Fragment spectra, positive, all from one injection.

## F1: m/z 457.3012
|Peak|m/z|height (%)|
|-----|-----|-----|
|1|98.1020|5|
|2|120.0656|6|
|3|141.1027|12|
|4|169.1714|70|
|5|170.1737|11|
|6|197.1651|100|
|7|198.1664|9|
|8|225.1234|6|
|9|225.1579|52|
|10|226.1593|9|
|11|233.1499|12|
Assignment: Small ions: 169.1714 C10H21N2+, 120.0656 C4H10NO3+. Retention 3.3 min.

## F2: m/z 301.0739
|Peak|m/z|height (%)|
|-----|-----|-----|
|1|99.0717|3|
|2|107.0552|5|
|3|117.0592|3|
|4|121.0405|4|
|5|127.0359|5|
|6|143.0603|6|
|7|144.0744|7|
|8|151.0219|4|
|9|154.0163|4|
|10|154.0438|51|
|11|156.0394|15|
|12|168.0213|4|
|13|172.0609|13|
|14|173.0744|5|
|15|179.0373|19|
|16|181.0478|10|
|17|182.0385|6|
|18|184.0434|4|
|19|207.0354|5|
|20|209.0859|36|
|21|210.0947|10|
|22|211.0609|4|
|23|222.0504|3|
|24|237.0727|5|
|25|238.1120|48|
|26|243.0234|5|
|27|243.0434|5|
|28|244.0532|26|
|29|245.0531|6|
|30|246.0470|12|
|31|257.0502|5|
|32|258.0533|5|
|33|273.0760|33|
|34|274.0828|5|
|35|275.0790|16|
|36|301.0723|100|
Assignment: Fragments: 257.0502 C14H10ClN2O+, 244.0532 C14H11ClNO+, 182.0385 C9H9ClNO+, 179.0373 C9H8ClN2+, 154.0438 C8H9ClN+, 143.0603 C9H7N2+. Best ion formula, uncertain: C16H14ClN2O2+. Estimated probability 0.57. Retention 3.5 min.
Possible structures for C16H13ClN2O2 [M+H]+ (probability): CN1C(=O)CN=C(c2ccc(O)cc2)c2cc(Cl)ccc21: 0.39 | something else: 0.61

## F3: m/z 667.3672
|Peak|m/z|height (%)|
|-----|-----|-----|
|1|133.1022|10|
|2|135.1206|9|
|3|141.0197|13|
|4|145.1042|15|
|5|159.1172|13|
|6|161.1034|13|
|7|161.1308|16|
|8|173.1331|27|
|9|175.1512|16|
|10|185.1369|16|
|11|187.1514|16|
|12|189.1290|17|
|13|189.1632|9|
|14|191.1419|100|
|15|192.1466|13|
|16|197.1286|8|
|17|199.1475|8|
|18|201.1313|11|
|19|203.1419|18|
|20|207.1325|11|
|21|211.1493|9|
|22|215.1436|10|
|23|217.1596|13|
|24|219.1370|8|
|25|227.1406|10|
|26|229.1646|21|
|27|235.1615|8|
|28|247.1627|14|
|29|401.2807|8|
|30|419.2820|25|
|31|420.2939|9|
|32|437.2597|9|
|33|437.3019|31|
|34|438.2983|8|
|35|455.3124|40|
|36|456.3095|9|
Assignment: Fragment formulas: 419.2820 C25H39O5+, 203.1419 C14H19O+, 191.1419 C13H19O+, 189.1290 C13H17O+, 173.1331 C13H17+, 159.1172 C12H15+. Best ion formula, uncertain: C35H55O12+. Estimated probability 0.81. Retention 3.9 min.

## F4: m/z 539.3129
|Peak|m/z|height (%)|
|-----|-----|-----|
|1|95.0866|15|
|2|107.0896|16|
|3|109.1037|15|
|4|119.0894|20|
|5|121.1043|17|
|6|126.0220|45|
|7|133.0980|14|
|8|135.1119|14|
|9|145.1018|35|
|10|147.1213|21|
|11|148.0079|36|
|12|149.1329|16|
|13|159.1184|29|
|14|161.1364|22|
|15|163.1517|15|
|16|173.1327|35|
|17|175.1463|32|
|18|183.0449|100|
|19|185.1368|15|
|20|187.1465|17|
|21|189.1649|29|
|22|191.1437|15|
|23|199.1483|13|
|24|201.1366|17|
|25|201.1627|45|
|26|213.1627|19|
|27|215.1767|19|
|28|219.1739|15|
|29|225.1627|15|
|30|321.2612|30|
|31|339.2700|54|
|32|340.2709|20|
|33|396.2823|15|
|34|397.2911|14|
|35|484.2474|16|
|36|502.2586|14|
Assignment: Small ions: 159.1184 C12H15+, 145.1018 C11H13+, 135.1119 C5H15N2O2+, 95.0866 C7H11+. Tentative formulas, best first: C28H47N2O6S+ (96% of fragment height). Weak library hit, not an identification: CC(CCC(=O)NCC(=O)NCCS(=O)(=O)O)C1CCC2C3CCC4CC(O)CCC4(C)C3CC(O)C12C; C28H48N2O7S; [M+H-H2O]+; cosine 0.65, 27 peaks. Retention 4.4 min.

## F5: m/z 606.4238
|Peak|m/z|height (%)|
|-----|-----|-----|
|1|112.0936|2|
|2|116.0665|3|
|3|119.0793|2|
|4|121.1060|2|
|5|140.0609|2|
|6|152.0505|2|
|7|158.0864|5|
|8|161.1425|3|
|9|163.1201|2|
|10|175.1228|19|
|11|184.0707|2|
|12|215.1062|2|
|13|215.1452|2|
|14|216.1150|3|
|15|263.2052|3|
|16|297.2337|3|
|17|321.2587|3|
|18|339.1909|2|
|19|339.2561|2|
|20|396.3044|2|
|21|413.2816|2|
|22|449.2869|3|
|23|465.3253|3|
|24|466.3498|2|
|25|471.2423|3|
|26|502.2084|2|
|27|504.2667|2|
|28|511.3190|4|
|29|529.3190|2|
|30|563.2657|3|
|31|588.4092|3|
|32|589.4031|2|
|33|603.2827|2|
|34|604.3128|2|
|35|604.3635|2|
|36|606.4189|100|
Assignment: Mass differences fit NH3 to 589.4031. Likely formula C32H55N5O6 ([M+H]+, ion C32H56N5O6+). This scan alone may not settle the call. Estimated probability 0.72. Retention 4.5 min.
Possible structures for C32H55N5O6 [M+H]+ (probability): CC(CCC(=O)NCC(=O)NC(CCCNC(=N)N)C(=O)O)C1CCC2C3C(O)CC4CC(O)CCC4(C)C3CCC12C (in silico): 0.05 | CC(CCC(=O)NCC(=O)NC(CCCNC(=N)N)C(=O)O)C1CCC2C3CCC4CC(O)CCC4(C)C3CC(O)C12C (in silico): 0.05 | CC(CCC(=O)NCC(=O)NC(CCCNC(=N)N)C(=O)O)C1CCC2C3CC(O)C4CC(O)CCC4(C)C3CCC12C (in silico): 0.03 | something else: 0.87

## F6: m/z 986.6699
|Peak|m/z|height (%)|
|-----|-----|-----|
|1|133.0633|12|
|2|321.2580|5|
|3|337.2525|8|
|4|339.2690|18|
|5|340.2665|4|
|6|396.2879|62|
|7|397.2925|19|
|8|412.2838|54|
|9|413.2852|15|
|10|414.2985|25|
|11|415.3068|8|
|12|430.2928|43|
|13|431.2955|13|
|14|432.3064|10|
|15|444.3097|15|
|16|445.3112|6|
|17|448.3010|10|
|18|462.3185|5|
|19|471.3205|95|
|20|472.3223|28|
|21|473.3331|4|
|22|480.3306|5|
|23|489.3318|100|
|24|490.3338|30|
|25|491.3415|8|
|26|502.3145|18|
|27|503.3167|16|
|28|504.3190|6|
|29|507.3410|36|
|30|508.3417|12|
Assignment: Best ion formula, uncertain: C60H92NO10+. Another ion of the same compound would help confirm this. Estimated probability 0.70. Retention 5.0 min.

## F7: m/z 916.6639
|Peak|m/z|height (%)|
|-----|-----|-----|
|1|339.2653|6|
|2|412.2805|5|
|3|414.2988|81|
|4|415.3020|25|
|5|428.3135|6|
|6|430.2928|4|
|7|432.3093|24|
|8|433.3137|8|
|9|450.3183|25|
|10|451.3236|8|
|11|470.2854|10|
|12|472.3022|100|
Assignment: Best ion formula, uncertain: C52H90N3O10+. Another ion of the same compound would help confirm this. Estimated probability 0.85. Retention 5.4 min.

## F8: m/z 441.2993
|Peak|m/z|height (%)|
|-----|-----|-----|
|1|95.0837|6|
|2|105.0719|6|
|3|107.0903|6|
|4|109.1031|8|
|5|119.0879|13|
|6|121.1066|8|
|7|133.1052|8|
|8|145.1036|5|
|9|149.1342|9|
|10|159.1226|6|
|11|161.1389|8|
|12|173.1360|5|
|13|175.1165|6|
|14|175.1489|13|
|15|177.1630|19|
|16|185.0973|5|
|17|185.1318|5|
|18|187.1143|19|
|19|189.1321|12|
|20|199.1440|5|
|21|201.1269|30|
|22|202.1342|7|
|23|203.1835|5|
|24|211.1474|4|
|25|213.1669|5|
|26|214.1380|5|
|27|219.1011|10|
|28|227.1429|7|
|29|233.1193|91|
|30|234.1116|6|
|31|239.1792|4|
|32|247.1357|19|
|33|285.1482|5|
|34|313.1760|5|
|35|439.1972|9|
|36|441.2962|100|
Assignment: Small ions: 161.1389 C6H17N4O+, 149.1342 C11H17+, 109.1031 C8H13+. Retention 5.4 min.

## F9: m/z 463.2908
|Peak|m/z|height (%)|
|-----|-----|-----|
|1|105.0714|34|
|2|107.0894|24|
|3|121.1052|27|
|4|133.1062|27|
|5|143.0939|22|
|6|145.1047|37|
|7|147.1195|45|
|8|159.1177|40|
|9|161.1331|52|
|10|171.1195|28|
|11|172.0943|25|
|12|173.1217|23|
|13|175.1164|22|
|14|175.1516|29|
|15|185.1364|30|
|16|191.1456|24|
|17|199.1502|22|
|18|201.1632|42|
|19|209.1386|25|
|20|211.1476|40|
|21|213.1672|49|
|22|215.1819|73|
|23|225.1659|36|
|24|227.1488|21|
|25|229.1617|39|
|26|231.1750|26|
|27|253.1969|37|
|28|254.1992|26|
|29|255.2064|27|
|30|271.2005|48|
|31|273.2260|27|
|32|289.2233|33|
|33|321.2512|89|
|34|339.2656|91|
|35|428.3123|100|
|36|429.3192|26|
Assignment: Best ion formula, uncertain: C27H43O4S+. Possibly formed in the source. Estimated probability 0.74. Retention 5.5 min.

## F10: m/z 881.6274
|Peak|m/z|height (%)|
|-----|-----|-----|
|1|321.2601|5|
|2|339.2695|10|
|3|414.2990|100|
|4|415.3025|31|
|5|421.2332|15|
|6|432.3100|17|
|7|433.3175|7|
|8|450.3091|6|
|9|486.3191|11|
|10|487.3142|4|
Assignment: Main product ions: 450.3091 C22H44NO8+, 433.3175 C23H45O7+, 339.2695 C24H35O+, 321.2601 C24H33+. [M+H]+ of C52H84N2O9; a weak lead is CC(CCC(=O)NCC(=O)OC1CCC2(C)C(C1)CC(O)C1C2CCC2(C)C(C(C)CCC(=O)NCC(=O)O)CCC12)C1CCC2C3C(O)CC4CC(O)CCC4(C)C3CCC12C or something close to it. Likely class: Steroids and steroid derivatives. Estimated probability 0.51. Retention 5.6 min.
Possible structures for C52H84N2O9 [M+H]+ (probability): CC(CCC(=O)NCC(=O)OC1CCC2(C)C(C1)CC(O)C1C2CCC2(C)C(C(C)CCC(=O)NCC(=O)O)CCC12)C1CCC2C3C(O)CC4CC(O)CCC4(C)C3CCC12C: 0.35 | CC(CCC(=O)NCC(=O)O)C1CCC2C3C(O)CC4CC(OC(=O)CNC(=O)CCC(C)C5CCC6C7CCC8CC(O)CCC8(C)C7CC(O)C56C)CCC4(C)C3CCC12C: 0.10 | CC(CCC(=O)NCC(=O)OC1CCC2(C)C(CCC3C2CC(O)C2(C)C(C(C)CCC(=O)NCC(=O)O)CCC32)C1)C1CCC2C3CCC4CC(O)CCC4(C)C3CC(O)C12C: 0.03 | something else: 0.52

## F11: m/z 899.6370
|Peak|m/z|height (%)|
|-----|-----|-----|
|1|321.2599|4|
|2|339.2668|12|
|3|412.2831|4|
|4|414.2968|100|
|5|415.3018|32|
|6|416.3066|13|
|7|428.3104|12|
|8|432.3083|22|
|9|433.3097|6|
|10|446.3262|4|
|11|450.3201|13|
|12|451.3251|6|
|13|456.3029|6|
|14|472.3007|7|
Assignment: Best ion formula, uncertain: C52H87N2O10+. This scan alone may not settle the call. Estimated probability 0.87. Retention 5.7 min.
Possible structures for C26H43NO5 [2M+H]+ (probability): Glycoursodeoxycholic acid, CC(CCC(=O)NCC(=O)O)C1CCC2C3C(O)CC4CC(O)CCC4(C)C3CCC12C: 0.30 | glycodeoxycholic acid, CC(CCC(=O)NCC(=O)O)C1CCC2C3CCC4CC(O)CCC4(C)C3CC(O)C12C: 0.05 | Glycohyodeoxycholic acid, CC(CCC(=O)NCC(=O)O)C1CCC2C3CC(O)C4CC(O)CCC4(C)C3CCC12C: 0.04 | something else: 0.61

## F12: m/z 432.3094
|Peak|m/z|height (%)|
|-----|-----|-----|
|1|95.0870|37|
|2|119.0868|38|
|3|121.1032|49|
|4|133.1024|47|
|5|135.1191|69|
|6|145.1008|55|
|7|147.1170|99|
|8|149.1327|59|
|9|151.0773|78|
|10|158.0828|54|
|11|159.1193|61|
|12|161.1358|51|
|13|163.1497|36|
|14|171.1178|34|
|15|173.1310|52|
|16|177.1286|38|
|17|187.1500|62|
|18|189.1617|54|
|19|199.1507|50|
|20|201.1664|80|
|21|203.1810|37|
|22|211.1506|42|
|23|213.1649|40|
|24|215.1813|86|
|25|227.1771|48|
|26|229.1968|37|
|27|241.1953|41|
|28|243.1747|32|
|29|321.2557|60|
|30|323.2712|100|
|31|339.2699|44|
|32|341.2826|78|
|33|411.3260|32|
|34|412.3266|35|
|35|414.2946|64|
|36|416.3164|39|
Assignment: Assigned ions: 341.2826 C24H37O+, 215.1813 C16H23+, 201.1664 C15H21+, 187.1500 C14H19+, 151.0773 C9H11O2+, 147.1170 C11H15+. Composition C26H42NO4+; not identified further. Likely class: Steroids and steroid derivatives. Estimated probability 0.98. Retention 6.0 min.

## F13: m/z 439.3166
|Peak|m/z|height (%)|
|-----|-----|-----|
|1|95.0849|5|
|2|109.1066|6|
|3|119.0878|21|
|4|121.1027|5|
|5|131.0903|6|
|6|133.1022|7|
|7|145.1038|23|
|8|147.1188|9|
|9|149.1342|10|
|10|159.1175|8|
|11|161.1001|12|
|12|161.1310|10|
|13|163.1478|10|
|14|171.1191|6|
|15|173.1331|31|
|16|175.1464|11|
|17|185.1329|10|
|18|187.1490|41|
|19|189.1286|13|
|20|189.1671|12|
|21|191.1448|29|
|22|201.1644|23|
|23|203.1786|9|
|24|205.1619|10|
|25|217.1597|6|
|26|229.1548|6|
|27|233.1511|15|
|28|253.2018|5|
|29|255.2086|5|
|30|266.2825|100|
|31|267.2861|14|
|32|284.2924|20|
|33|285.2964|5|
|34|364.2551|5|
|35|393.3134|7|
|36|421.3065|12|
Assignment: Mass differences fit H2O to 421.3065. Best ion formula, uncertain: C29H43O3+. This scan alone may not settle the call. Retention 6.0 min.

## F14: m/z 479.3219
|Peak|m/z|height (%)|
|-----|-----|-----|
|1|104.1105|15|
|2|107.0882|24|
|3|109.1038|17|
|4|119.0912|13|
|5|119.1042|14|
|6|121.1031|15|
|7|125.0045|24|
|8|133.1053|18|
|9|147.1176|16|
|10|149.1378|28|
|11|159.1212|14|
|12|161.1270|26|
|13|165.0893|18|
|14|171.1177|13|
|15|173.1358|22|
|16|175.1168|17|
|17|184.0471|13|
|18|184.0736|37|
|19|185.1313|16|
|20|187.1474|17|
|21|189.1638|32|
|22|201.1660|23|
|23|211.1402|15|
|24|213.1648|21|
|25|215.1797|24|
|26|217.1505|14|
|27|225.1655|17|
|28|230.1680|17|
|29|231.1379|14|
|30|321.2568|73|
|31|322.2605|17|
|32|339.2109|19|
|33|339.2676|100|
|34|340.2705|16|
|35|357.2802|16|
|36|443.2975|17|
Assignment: Small ions: 171.1177 C13H15+, 147.1176 C11H15+, 121.1031 C9H13+. Retention 6.1 min.

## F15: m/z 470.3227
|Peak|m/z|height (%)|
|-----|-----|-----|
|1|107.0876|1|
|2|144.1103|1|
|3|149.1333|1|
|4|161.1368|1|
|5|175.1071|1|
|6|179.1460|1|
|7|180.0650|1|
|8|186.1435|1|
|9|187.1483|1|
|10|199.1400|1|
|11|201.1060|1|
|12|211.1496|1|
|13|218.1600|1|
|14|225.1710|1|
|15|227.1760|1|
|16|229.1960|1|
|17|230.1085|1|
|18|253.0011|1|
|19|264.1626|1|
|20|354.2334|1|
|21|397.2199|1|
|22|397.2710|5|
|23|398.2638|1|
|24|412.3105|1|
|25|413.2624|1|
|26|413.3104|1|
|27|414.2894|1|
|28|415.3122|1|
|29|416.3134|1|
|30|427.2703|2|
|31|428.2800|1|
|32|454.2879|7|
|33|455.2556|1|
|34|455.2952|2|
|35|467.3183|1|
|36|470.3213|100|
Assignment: Composition C27H45NNaO4+; not identified further. Another ion of the same compound would help confirm this. Retention 6.2 min.

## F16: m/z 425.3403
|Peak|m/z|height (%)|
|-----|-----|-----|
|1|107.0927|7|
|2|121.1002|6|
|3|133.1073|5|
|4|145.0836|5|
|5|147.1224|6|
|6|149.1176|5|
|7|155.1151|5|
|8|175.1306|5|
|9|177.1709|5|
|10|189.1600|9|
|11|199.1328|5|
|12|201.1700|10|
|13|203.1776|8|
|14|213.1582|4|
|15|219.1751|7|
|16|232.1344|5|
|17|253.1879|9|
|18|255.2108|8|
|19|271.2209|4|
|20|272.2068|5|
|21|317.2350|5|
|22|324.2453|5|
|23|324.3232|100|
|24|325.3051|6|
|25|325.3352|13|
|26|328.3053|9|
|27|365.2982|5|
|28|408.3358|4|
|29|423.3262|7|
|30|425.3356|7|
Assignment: Best ion formula, uncertain: C29H45O2+. This scan alone may not settle the call. Much of the strong signal is not assigned to this ion. Retention 6.3 min.

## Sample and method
Source given for the study: animalia
MS platform: maXis
Preparation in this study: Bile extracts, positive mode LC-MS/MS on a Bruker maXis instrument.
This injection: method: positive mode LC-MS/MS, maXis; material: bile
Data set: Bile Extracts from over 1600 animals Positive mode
